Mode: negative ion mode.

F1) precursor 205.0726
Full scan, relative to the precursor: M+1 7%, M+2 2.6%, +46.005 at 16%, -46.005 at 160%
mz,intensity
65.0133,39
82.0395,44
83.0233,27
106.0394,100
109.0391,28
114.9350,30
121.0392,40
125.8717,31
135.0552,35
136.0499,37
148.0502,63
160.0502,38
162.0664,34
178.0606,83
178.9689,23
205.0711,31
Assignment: Best ion formula, uncertain: C9H9N4O2-. This ion alone may not settle the call. Some main peaks are unassigned, so the spectrum may be mixed. tR 8.8 min.

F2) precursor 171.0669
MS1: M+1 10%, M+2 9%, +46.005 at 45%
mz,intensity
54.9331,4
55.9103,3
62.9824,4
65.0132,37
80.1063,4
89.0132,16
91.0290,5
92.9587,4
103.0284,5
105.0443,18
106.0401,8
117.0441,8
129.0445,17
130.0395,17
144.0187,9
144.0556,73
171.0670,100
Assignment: Best ion formula, uncertain: C9H7N4-. This ion alone may not settle the call. tR 8.8 min.

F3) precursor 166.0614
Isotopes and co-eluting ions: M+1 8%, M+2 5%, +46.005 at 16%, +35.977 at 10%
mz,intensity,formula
65.0132,31,
65.9970,27,
67.0289,37,
81.0059,19,
81.0446,61,C4H5N2-
82.0283,42,
82.0398,75,C3H4N3-
83.0240,24,C3H3N2O-
95.0238,36,C4H3N2O-
95.0607,18,C5H7N2-
97.0394,69,C4H5N2O-
98.0234,38,
100.1071,20,
109.0395,69,C5H5N2O-
111.8424,21,
121.0395,39,C6H5N2O-
123.0551,50,C6H7N2O-
123.0662,62,
124.0507,100,C5H6N3O-
125.0345,29,C5H5N2O2-
138.0662,21,C6H8N3O-
139.0501,68,C6H7N2O2-
166.0611,53,C7H8N3O2- (precursor)
Assignment: Best ion formula, uncertain: C7H8N3O2-. This scan alone may not settle the call. (p = 0.81). tR 8.8 min.

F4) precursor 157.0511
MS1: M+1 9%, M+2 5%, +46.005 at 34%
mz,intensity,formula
65.0133,27,
81.0446,3,
89.0133,14,
91.0289,15,C5H3N2-
105.0449,3,
106.0397,4,
115.0290,43,
116.0244,11,
130.0399,100,C7H4N3-
157.0510,72,C8H5N4- (precursor)
Assignment: Ion C8H5N4-, likely [M-H]- of C8H6N4; structure open. (p = 0.86). tR 8.9 min.

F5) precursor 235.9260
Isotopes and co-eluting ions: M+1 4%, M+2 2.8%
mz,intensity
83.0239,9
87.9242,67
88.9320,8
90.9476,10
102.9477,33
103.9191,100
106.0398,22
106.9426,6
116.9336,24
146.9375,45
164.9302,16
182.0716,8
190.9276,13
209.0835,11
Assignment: Reads as inorganic or metal-containing ion. (p = 0.80). tR 8.9 min.

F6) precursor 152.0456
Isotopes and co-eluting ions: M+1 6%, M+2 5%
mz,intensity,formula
58.0286,12,
65.0132,13,
65.9974,26,C3NO-
66.0336,19,
67.0289,73,C3H3N2-
68.0129,49,
81.0448,77,C4H5N2-
82.0286,32,C4H4NO-
82.0399,52,C3H4N3-
83.0238,25,C3H3N2O-
84.0193,24,
95.0237,48,
106.0396,25,
107.0242,18,C5H3N2O-
109.0397,86,C5H5N2O-
110.0237,55,C5H4NO2-
110.0348,42,C4H4N3O-
110.0711,36,
111.0188,31,C4H3N2O2-
122.0238,13,
122.0344,21,
124.0502,40,C5H6N3O-
125.0342,94,C5H5N2O2-
134.0351,42,C6H4N3O-
152.0454,100,C6H6N3O2- (precursor)
Assignment: Best ion formula, uncertain: C6H6N3O2-. (p = 0.77). tR 8.9 min.

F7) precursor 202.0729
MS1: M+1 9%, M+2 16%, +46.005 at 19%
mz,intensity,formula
65.0133,29,
65.9972,13,
82.0397,34,
91.0288,12,C5H3N2-
92.0240,11,
93.0443,14,
105.0445,13,C6H5N2-
106.0395,35,
109.0398,17,C5H5N2O-
118.0398,13,C6H4N3-
119.0237,15,
120.0554,12,C6H6N3-
121.0506,21,C5H5N4-
124.0505,17,C5H6N3O-
132.0554,43,C7H6N3-
133.0393,32,
133.0508,18,C6H5N4-
134.0346,29,C6H4N3O-
147.0666,15,C7H7N4-
148.0505,31,C7H6N3O-
157.0503,15,
159.0667,14,C8H7N4-
160.0497,25,
161.0452,13,
162.0535,22,C7H6N4O-•
172.0632,11,C8H6N5-
175.0618,100,C8H7N4O-
202.0744,41,C9H8N5O- (precursor)
Assignment: Best ion formula, uncertain: C9H8N5O-. (p = 0.64). tR 8.9 min.

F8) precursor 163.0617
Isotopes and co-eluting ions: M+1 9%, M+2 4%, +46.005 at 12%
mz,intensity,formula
65.0133,17,
65.9973,7,
66.0085,11,
67.0289,7,
68.0130,4,
81.0446,10,C4H5N2-
82.0398,58,C3H4N3-
83.0237,9,
91.0291,4,C5H3N2-
92.0238,6,
93.0444,6,
95.0234,5,
95.0602,6,C5H7N2-
97.0393,7,
106.0397,7,C5H4N3-
108.0556,5,C5H6N3-
109.0395,7,C5H5N2O-
118.0395,5,
119.0235,4,
120.0435,4,
120.0554,16,C6H6N3-
121.0395,31,C6H5N2O-
121.0505,100,
122.0343,8,
133.0506,3,
136.0505,62,C6H6N3O-
146.0350,14,C7H4N3O-
163.0618,45,C7H7N4O- (precursor)
Assignment: Best ion formula, uncertain: C7H7N4O-. This spectrum alone may not be enough to confirm it. (p = 0.69). tR 9.0 min.

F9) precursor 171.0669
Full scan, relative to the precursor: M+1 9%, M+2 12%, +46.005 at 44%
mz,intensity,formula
55.9268,2,
61.9272,3,
62.0295,3,
65.0133,29,C3HN2-
81.0449,7,
89.0134,12,
91.0292,3,
103.0289,3,
105.0449,16,C6H5N2-
106.0399,8,C5H4N3-
116.0240,3,
117.0448,8,C7H5N2-
129.0337,4,
129.0446,16,C8H5N2-
130.0400,19,C7H4N3-
143.0347,4,
144.0196,6,
144.0558,74,C8H6N3-
156.0436,4,
171.0669,100,C9H7N4- (precursor)
Assignment: Best ion formula, uncertain: C9H7N4-. This ion alone may not settle the call. (p = 0.63). tR 9.0 min.

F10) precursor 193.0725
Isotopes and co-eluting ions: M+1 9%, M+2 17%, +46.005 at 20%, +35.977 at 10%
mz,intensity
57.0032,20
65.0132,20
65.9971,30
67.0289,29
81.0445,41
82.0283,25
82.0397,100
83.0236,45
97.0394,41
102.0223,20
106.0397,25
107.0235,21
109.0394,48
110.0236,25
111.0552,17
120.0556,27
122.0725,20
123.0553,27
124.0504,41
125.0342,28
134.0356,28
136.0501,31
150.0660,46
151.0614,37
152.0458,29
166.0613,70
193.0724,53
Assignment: Mass differences fit HCN to 166.0613, C2H2O to 151.0614, HNCO to 150.0660. Small ions: 166.0613 C7H8N3O2-, 152.0458 C6H6N3O2-. tR 9.0 min.

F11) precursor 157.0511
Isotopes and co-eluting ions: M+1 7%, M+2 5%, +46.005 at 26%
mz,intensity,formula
65.0132,30,
89.0133,15,
91.0288,13,
92.0241,3,
102.0080,2,
105.0443,3,
106.0397,3,
115.0290,39,
116.0246,10,
130.0399,100,C7H4N3-
157.0509,68,C8H5N4- (precursor)
Assignment: Ion C8H5N4-, likely [M-H]- of C8H6N4; structure open. (p = 0.86). tR 9.0 min.

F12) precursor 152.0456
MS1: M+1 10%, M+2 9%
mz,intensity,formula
50.0025,14,C3N-
65.0132,22,
65.9974,36,C3NO-
66.0335,17,
67.0290,83,C3H3N2-
68.0130,60,C3H2NO-
81.0446,85,C4H5N2-
82.0287,33,C4H4NO-
82.0399,62,C3H4N3-
83.0237,36,
84.0078,22,
84.0192,28,
95.0237,48,
97.0395,20,C4H5N2O-
106.0397,20,C5H4N3-
109.0396,100,C5H5N2O-
110.0236,61,C5H4NO2-
110.0353,77,C4H4N3O-
110.0711,33,
111.0188,44,C4H3N2O2-
122.0347,30,C5H4N3O-
124.0504,55,C5H6N3O-
125.0347,78,C5H5N2O2-
134.0350,47,C6H4N3O-
140.0855,15,
152.0450,91,C6H6N3O2- (precursor)
Assignment: Best ion formula, uncertain: C6H6N3O2-. (p = 0.77). tR 9.1 min.

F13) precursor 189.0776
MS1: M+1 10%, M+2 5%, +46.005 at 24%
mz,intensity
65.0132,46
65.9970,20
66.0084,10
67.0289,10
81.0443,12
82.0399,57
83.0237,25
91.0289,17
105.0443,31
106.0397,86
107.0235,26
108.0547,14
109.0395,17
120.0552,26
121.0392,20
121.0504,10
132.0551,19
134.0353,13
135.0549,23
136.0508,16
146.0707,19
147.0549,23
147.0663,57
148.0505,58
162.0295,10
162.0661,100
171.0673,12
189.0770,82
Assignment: Mass differences fit H2O to 171.0673, HCN to 162.0661, C2H2O to 147.0663, HNCO to 146.0707. Small ions: 171.0673 C9H7N4-, 136.0508 C6H6N3O-, 121.0504 C4H9O4-. tR 9.1 min.

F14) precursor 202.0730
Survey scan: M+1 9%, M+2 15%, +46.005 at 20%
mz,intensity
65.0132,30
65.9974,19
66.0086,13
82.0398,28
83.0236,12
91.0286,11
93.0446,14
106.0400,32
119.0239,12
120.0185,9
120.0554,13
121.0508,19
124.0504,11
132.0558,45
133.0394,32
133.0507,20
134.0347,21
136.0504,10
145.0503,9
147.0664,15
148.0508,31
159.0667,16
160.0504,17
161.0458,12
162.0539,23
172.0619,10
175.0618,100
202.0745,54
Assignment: Mass differences fit HCN to 175.0618, HNCO to 159.0667. Small ions: 172.0619 C8H6N5-, 159.0667 C8H7N4-, 148.0508 C7H6N3O-, 145.0503 C6H9O4-, 132.0558 C7H6N3-. tR 9.1 min.

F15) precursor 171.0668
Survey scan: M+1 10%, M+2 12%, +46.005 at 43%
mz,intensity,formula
57.9281,2,
65.0133,34,
65.0168,4,
79.0288,3,
89.0135,15,
91.0292,5,C5H3N2-
103.0290,3,
105.0446,21,C6H5N2-
106.0395,5,
117.0451,6,C7H5N2-
119.0599,2,
129.0445,18,C8H5N2-
130.0305,2,
130.0399,15,C7H4N3-
144.0191,8,
144.0556,66,C8H6N3-
151.0435,2,
171.0668,100,C9H7N4- (precursor)
Assignment: Best ion formula, uncertain: C9H7N4-. This ion alone may not settle the call. (p = 0.58). tR 9.2 min.

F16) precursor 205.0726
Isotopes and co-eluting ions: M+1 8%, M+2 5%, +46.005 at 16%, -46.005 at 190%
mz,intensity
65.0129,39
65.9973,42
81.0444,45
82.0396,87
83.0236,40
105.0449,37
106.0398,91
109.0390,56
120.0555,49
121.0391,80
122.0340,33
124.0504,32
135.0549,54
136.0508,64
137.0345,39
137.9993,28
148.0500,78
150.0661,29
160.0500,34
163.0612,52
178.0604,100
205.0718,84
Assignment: The ion is C9H9N4O2-. This scan alone may not settle the call. tR 9.2 min.

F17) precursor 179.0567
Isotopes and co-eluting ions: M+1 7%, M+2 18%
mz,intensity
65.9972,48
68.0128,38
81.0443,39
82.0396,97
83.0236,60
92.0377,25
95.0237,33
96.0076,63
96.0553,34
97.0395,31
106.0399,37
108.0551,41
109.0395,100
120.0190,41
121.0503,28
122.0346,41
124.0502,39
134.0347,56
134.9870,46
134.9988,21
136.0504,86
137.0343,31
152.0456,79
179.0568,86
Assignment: Mass differences fit HCN to 152.0456, HNCO to 136.0504, CH3NO to 134.0347. Small ions: 152.0456 C6H6N3O2-, 121.0503 C4H9O4-. tR 9.2 min.

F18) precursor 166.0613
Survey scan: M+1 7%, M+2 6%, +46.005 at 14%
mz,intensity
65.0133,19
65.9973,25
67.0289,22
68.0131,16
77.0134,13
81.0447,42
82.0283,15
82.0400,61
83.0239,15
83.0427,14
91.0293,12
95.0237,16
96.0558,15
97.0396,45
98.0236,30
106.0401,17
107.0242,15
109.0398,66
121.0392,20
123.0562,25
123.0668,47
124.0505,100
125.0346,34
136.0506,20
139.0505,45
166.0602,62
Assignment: Mass differences fit HCN to 139.0505, CH2O to 136.0506, C2H2O to 124.0505, HNCO to 123.0562. Small ions: 139.0505 C6H7N2O2-, 136.0506 C6H6N3O-, 123.0562 C6H7N2O-. tR 9.2 min.

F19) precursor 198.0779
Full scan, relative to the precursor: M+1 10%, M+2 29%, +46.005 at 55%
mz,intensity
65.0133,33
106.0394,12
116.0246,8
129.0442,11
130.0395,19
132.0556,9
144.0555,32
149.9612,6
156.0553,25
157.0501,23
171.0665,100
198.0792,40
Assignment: Mass differences fit HCN to 171.0665. Small ions: 171.0665 C9H7N4-, 157.0501 C7H9O4-. tR 9.2 min.

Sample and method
Species: Homo sapiens
Instrument: Thermo Q Exactive HF hybrid Orbitrap
Study design: Targeted LC-MS/MS of short chain fatty acids in stool from children at high risk of peanut allergy. Stool was sampled in infancy and again in mid-childhood, and children were grouped by whether they developed peanut allergy by mid-childhood.
This injection: time: mid-childhood; material: stool; method: reversed phase C18, negative mode, targeted PRM, derivatized SCFA; clinical group: no peanut allergy; chromatography: Reversed phase; Acquity BEH C18 (150 x 2mm, 1.7um)
Study: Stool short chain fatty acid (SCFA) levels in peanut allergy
